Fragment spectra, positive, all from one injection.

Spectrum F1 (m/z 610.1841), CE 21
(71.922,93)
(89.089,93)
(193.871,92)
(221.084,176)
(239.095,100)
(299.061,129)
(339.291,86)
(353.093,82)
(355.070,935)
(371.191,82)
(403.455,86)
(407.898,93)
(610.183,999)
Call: Reads as siloxane background ion. This scan alone may not settle the call. Eluted at 1373 s.

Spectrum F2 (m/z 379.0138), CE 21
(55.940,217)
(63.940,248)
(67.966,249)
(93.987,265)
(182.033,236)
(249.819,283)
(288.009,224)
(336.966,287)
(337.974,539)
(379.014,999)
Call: Reads as inorganic or metal-containing ion. Eluted at 1370 s.

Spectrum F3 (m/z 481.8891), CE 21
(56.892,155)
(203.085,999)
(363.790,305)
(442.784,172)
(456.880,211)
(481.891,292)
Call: Reads as inorganic or metal-containing ion. Eluted at 1374 s.

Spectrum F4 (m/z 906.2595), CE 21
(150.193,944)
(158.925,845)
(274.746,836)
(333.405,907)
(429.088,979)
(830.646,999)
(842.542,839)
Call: Reads as siloxane background ion. This scan alone may not settle the call. Eluted at 1370 s.

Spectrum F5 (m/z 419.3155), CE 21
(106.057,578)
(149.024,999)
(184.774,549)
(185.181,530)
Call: Tentative composition C26H43O4+. Some main peaks are unassigned, so the spectrum may be mixed. Eluted at 1374 s.

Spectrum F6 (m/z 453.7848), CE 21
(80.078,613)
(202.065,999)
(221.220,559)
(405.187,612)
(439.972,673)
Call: Reads as inorganic or metal-containing ion. This scan alone may not settle the call. Eluted at 1374 s.

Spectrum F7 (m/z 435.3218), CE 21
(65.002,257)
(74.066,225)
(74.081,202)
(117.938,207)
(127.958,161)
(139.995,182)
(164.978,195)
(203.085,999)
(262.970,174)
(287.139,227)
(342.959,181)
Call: Formula candidates: C25H43N2O4+ (score 0.28, explains 28%). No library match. Eluted at 1372 s.

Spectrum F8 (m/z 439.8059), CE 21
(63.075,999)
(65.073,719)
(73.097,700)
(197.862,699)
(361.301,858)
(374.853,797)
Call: Reads as inorganic or metal-containing ion. This scan alone may not settle the call. Eluted at 1375 s.

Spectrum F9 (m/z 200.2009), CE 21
(74.097,16) C4H12N+
(89.914,13)
(129.091,15)
(140.143,305) C9H18N+ (loss of C3H8O)
(162.920,11)
(200.201,999) C12H26NO+ (precursor)
Call: Likely formula C12H25NO ([M+H]+, ion C12H26NO+). Eluted at 1370 s.

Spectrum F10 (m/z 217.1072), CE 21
(96.862,60)
(111.044,74) C6H7O2+
(155.070,168) C8H11O3+ (loss of C2H6O2)
(173.081,207) C8H13O4+ (loss of C2H4O)
(185.173,68)
(217.106,999) C10H17O5+ (precursor)
Call: Tentative composition C10H17O5+. This spectrum alone may not be enough to confirm it. Eluted at 1371 s.
Ranked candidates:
  10% bis(2-hydroxyethyl) hexanedioate, O=C(CCCCC(=O)OCCO)OCCO as [M+H-H2O]+
  10% Lactone G (AA-DEG), O=C1CCCCC(=O)OCCOCCO1 as [M+H]+
  7% 6-[2-(2-hydroxyethoxy)ethoxy]-6-oxohexanoic acid, O=C(O)CCCCC(=O)OCCOCCO as [M+H-H2O]+
  73% none of these

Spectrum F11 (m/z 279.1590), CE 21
(57.070,74) C4H9+
(57.984,60)
(106.925,60)
(148.145,56)
(149.023,999) C8H5O3+
(164.959,51)
(167.034,178) C8H7O4+
(192.214,66)
(230.783,56)
(279.157,132) C16H23O4+ (precursor)
Call: [M+H]+ of C16H22O4; best candidate, uncertain: MEHP, CCCCC(CC)COC(=O)c1ccccc1C(=O)O. Eluted at 1375 s.
Ranked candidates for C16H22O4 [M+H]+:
  65% MEHP, CCCCC(CC)COC(=O)c1ccccc1C(=O)O
  4% Octyl hydrogen phthalate, CCCCCCCCOC(=O)c1ccccc1C(=O)O
  31% none of these

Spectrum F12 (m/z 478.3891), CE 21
(88.112,999) C5H14N+
(164.921,146)
(266.293,116)
(295.738,121)
(311.663,112)
(363.353,116)
(478.389,127) C29H52NO4+ (precursor)
Call: Tentative composition C29H52NO4+. Eluted at 1370 s.

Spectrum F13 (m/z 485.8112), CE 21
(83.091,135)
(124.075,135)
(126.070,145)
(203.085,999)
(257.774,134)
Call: Reads as inorganic or metal-containing ion. This scan alone may not settle the call. Eluted at 1374 s.

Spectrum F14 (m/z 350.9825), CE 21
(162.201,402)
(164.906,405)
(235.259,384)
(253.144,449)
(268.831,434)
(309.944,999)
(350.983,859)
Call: Reads as inorganic or metal-containing ion. This scan alone may not settle the call. Eluted at 1376 s.

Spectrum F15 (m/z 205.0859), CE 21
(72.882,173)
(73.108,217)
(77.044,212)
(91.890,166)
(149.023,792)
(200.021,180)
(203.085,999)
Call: Tentative composition C12H13O3+. Eluted at 1374 s.

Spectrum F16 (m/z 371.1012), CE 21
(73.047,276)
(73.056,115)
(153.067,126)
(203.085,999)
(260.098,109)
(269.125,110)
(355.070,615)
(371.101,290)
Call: Reads as siloxane background ion. Eluted at 1370 s.

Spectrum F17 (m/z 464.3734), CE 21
(64.978,112)
(74.096,999) C4H12N+
(90.091,106) C4H12NO+
(94.946,111)
(145.882,106)
(232.823,124)
(283.901,109)
(421.308,112)
(464.373,122) C28H50NO4+ (precursor)
Call: Tentative composition C28H50NO4+. Eluted at 1373 s.

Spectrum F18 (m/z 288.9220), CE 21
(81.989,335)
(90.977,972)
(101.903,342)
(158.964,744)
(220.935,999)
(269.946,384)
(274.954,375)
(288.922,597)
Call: Reads as inorganic or metal-containing ion. This scan alone may not settle the call. Eluted at 1371 s.

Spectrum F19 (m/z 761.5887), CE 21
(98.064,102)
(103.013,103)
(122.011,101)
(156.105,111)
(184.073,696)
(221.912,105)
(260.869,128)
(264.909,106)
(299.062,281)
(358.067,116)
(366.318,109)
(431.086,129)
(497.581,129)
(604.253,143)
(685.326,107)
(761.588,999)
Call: The ion is C42H83NO8P+. The selected precursor is its M+1 isotope peak. The spectrum may be mixed. Eluted at 1371 s.

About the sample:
Species: Homo sapiens; human cytomegalovirus
Instrument: Thermo Orbitrap Exploris 240
Strain: primary human foreskin fibroblasts (HFF)
Time: 72 hours post infection
Treatment: HCMV infection with vehicle (water)
Method: positive mode, reversed phase C18
Material: cultured primary fibroblast cells
Sample: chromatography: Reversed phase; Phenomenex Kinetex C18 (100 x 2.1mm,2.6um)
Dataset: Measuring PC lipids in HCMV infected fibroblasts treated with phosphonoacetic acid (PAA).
